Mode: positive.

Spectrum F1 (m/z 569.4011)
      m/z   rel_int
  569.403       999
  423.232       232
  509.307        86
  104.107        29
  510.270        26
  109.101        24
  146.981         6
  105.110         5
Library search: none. No formula scored well. Small ions: 109.101 C8H13+, 104.107 C5H14NO+. Retention 496 s.

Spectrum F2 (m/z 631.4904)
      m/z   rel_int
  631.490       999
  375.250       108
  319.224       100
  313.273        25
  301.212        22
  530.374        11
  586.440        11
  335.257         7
C37H68NaO6+; most likely C37H68O6 as [M+Na]+. No structure assigned. Retention 501 s.

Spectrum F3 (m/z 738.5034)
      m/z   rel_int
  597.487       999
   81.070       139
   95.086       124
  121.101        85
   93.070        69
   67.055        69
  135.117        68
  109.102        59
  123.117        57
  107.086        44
Composition C41H73NO8P+; not identified further. Retention 505 s.

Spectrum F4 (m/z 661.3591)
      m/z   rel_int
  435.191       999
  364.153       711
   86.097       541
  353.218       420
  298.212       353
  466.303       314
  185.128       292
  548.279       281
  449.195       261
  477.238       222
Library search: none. No formula scored well. Small ions: 86.097 C5H12N+. Retention 510 s.

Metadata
Sample origin: Ginkgo biloba
Acquired on: Orbitrap Fusion
Study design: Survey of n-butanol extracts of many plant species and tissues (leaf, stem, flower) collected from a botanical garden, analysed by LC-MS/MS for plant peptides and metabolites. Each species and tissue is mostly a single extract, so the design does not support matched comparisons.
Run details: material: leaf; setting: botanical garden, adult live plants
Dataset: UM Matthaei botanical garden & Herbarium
